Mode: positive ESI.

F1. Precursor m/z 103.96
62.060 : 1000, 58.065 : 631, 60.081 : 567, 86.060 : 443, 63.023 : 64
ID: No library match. No formula scored well. Eluted at 355 s.

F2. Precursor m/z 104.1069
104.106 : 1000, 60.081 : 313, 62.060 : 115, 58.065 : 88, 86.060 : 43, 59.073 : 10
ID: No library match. No formula scored well. Fragments with one fitting formula: 62.060 C2H8NO+, 60.081 C3H10N+, 58.065 C3H8N+. Eluted at 405 s.

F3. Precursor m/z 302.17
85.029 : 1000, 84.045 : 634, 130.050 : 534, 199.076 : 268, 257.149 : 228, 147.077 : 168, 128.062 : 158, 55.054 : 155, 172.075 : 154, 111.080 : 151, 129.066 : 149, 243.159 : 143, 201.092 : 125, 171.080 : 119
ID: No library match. No formula scored well. Fragments with one fitting formula: 130.050 C5H8NO3+, 129.066 C5H9N2O2+, 111.080 C7H11O+, 85.029 C4H5O2+, 84.045 C4H6NO+, 55.054 C4H7+. Commonly read as 84.045 (glutamate or glutamine fragment), though other structures fit. Eluted at 414 s.

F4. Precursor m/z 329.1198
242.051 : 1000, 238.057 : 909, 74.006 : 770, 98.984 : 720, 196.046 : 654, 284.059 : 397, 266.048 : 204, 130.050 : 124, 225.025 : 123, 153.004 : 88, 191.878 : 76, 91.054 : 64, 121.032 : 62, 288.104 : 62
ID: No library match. No formula scored well. Fragments with one fitting formula: 91.054 C7H7+. Eluted at 386 s.

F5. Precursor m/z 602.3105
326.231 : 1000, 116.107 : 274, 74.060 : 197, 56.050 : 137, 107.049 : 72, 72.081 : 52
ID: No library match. No formula scored well. Fragments with one fitting formula: 116.107 C6H14NO+, 107.049 C7H7O+, 74.060 C3H8NO+, 72.081 C4H10N+. Eluted at 429 s.

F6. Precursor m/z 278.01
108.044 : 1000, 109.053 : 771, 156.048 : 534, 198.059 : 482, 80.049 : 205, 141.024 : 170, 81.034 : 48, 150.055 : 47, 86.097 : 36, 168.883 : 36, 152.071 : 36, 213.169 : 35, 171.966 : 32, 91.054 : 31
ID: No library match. No formula scored well. Fragments with one fitting formula: 108.044 C6H6NO+. Eluted at 418 s.

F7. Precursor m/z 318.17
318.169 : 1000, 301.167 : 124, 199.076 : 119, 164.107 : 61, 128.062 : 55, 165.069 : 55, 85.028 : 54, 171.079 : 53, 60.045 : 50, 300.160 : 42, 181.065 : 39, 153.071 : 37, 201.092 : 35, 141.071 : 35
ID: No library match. No formula scored well. Fragments with one fitting formula: 85.028 C4H5O2+, 60.045 C2H6NO+. Eluted at 422 s.

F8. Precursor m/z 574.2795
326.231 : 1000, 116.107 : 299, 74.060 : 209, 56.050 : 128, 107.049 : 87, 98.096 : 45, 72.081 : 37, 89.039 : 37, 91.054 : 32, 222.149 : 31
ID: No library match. No formula scored well. Fragments with one fitting formula: 116.107 C6H14NO+, 107.049 C7H7O+, 74.060 C3H8NO+. Eluted at 427 s.

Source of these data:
Source: Homo sapiens
Mass spectrometer: Q Exactive
This injection: smoking: ExSmoker; clinical group: resistant hypertension patients; material: urine; extract: chloroform/methanol/water (1:3:1); method: pHILIC, Q Exactive, positive mode MS/MS
Study: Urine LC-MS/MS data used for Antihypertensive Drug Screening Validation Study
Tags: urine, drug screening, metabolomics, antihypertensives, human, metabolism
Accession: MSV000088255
